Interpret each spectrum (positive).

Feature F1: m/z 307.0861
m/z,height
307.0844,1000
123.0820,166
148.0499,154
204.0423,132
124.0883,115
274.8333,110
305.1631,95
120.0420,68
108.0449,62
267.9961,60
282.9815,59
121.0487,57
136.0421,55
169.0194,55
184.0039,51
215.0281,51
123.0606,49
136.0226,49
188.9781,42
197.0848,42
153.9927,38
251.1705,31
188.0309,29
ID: Peaks explained: 215.0281 C11H7N2OS+, 148.0499 C7H6N3O+, 136.0421 C4H10NO2S+, 108.0449 C6H6NO+. C13H15N4O3S+; most likely C13H14N4O3S as [M+H]+. No structure assigned. Observed at 2.2 min.
Structure candidates for C13H14N4O3S [M+H]+, most likely first: C=Nc1ccc(S(=O)(=O)Nc2nc(C)cc(C)n2)cc1O (in silico), p=11%; formylsulfamethin, Cc1cc(NS(=O)(=O)c2ccc(NC=O)cc2)nc(C)n1, p=10%; Cc1cc(C)nc(NS(=O)(=O)c2ccc(NC=O)cc2)n1, p=5%; C=Nc1ccc(S(=O)(=O)Nc2nc(C)cc(C)n2)c(O)c1 (in silico), p=3%; not listed, p=71%

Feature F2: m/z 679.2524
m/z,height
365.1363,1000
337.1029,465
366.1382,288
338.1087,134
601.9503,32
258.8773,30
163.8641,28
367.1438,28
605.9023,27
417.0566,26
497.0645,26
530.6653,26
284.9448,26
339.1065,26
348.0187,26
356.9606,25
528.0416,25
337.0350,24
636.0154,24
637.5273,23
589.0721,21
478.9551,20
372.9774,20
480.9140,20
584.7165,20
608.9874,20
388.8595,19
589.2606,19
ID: Ion formula probably C38H40NaO10+. This ion alone may not settle the call. Observed at 3.1 min.

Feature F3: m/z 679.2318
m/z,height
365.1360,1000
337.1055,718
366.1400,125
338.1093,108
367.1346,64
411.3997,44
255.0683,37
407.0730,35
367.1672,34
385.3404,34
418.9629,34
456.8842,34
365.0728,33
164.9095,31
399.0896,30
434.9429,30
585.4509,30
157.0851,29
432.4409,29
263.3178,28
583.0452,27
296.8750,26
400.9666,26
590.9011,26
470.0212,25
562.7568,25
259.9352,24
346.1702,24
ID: Formula candidates: C35H39N2O10S+, score 0.08. Observed at 3.0 min.

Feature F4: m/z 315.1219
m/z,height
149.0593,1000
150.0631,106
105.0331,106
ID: Tentatively Diethylene glycol dibenzoate, O=C(OCCOCCOC(=O)c1ccccc1)c1ccccc1 (C18H18O5, [M+H]+). Observed at 3.1 min.
Structure candidates for C18H18O5 [M+H]+, most likely first: Diethylene glycol dibenzoate, O=C(OCCOCCOC(=O)c1ccccc1)c1ccccc1, p=62%; not listed, p=38%

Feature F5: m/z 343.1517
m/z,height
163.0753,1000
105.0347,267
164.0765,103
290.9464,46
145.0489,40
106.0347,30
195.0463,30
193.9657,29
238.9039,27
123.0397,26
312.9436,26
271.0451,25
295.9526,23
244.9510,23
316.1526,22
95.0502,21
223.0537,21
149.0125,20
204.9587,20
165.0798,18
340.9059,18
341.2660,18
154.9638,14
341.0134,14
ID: Ion formula probably C20H23O5+. A better scan would help confirm this. Observed at 2.9 min.
Structure candidates for C20H22O5 [M+H]+, most likely first: Di(propylene glycol) dibenzoate, CC(COCC(C)OC(=O)c1ccccc1)OC(=O)c1ccccc1, p=28%; 2-(2-benzoyloxypropoxy)propyl benzoate, CC(COC(=O)c1ccccc1)OCC(C)OC(=O)c1ccccc1, p=5%; 3-(3-benzoyloxypropoxy)propyl benzoate, O=C(OCCCOCCCOC(=O)c1ccccc1)c1ccccc1, p=4%; not listed, p=63%

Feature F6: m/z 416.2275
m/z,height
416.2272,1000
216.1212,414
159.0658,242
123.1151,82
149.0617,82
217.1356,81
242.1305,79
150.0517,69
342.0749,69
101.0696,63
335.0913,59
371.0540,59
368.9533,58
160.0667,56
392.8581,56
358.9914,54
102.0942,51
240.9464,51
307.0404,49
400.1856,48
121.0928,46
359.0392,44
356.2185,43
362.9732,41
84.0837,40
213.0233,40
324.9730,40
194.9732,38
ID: Ion formula probably C20H34NO8+. A better scan would help confirm this. Observed at 2.4 min.

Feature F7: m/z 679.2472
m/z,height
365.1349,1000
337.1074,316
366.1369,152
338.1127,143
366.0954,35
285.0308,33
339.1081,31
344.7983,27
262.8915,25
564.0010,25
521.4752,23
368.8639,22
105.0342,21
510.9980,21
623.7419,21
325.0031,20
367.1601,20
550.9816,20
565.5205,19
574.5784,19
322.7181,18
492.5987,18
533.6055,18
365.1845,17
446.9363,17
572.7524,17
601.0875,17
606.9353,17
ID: Formula candidates: C33H40N2NaO12+, score 0.12. Observed at 2.4 min.

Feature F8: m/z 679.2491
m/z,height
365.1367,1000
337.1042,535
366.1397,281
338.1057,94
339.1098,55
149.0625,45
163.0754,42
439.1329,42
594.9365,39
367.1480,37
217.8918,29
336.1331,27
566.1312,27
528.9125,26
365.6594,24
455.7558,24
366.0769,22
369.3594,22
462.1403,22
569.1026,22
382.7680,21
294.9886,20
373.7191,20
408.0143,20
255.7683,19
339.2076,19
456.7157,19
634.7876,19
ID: Formula candidates: C35H39N2O12+, score 0.08. Observed at 1.7 min.

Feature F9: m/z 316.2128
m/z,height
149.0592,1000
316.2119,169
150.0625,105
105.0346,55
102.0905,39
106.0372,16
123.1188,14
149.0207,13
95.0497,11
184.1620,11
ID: Ion formula probably C16H30NO5+. A better scan would help confirm this. Observed at 1.9 min.

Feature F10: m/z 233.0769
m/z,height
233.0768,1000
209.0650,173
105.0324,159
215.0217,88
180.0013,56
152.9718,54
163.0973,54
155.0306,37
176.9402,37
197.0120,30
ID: Precursor loses C6H6 to 155.0306. Ion formula probably C11H14NaO4+. This ion alone may not settle the call. Observed at 1.6 min.

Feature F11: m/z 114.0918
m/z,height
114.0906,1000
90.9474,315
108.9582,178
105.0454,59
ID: Ion formula C6H12NO+; adduct and structure open. Observed at 1.0 min.

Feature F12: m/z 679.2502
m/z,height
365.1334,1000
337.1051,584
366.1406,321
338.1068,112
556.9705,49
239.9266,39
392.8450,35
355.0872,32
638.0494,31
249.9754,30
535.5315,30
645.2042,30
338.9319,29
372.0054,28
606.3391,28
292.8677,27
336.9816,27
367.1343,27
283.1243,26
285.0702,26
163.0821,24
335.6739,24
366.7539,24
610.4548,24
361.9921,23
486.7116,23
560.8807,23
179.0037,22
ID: Formula candidates: C35H39N2O12+, score 0.09. Observed at 2.1 min.

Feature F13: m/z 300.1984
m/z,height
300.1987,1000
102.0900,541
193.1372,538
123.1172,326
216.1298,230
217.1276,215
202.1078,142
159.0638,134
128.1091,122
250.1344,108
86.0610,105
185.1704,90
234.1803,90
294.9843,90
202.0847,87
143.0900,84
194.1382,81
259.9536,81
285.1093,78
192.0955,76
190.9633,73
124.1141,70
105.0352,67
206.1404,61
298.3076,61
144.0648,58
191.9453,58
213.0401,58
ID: By mass alone: 123.1172 C9H15+. Observed at 2.4 min.

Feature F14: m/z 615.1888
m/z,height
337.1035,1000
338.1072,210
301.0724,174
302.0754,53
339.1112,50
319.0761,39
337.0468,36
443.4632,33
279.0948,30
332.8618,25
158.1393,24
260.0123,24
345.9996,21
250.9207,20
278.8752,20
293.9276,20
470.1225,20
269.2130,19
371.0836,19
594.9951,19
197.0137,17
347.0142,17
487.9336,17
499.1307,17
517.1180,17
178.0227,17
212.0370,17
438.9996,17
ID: Not annotated. Observed at 2.2 min.

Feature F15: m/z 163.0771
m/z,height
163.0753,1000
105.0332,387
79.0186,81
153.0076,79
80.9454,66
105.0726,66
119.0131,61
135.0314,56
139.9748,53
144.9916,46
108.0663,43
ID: By mass alone: 79.0186 C5H3O+. Observed at 2.0 min.

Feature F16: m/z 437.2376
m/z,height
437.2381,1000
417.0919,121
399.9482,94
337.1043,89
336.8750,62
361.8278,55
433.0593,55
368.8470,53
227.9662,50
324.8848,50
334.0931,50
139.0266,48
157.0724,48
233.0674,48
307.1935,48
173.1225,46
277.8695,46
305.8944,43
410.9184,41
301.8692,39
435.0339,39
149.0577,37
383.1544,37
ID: Ion formula probably C18H38NaO10+. This ion alone may not settle the call. Observed at 2.4 min.

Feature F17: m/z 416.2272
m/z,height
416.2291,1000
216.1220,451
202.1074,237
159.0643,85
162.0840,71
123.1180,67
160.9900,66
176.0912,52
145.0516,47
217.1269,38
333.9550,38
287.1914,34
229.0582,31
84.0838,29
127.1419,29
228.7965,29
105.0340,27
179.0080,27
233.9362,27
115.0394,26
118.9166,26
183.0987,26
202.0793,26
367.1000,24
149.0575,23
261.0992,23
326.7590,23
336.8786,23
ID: C20H34NO8+; most likely C20H33NO8 as [M+H]+. No structure assigned. A better scan would help confirm this. Observed at 2.4 min.
Structure candidates for C20H33NO8 [M+H]+, most likely first: COC(=O)CCC(=O)OCCN1C(C)(C)CC(OC(=O)CCC(=O)O)CC1(C)C (in silico), p=10%; not listed, p=90%

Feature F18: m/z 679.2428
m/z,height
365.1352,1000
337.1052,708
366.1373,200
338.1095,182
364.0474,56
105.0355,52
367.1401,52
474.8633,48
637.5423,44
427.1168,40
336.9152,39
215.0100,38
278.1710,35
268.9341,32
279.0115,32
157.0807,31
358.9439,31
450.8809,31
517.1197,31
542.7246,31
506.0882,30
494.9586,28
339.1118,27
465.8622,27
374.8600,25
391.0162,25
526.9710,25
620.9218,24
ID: C35H35N8O5S+; most likely C35H34N8O5S as [M+H]+. No structure assigned. A better scan would help confirm this. Observed at 1.4 min.
Structure candidates for C35H34N8O5S [M+H]+, most likely first: [C-]#[N+]C(=Cc1cc2c(s1)-c1ccc(N(C)CCOC(=O)NCc3ccc(COc4nc(N)nc5nc[nH]c45)cc3)cc1C2(C)C)C(=O)OC, p=22%; COC(=O)C(C#N)=Cc1cc2c(s1)-c1ccc(N(C)CCOC(=O)NCc3ccc(COc4nc(N)nc5nc[nH]c45)cc3)cc1C2(C)C, p=8%; not listed, p=70%

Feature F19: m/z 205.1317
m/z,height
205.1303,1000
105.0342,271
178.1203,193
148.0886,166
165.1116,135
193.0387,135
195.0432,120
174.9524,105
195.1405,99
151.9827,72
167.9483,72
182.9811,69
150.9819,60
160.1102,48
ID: Precursor loses HCN to 178.1203, CH3NO to 160.1102. Ion formula C10H18N2NaO+; adduct and structure open. A better scan would help confirm this. Observed at 3.1 min.

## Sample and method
Acquired on: maXis
Study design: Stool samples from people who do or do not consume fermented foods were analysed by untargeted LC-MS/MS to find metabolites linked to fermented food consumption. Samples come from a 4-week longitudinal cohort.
Run type: blank
Project: Danone fermentation study
Repository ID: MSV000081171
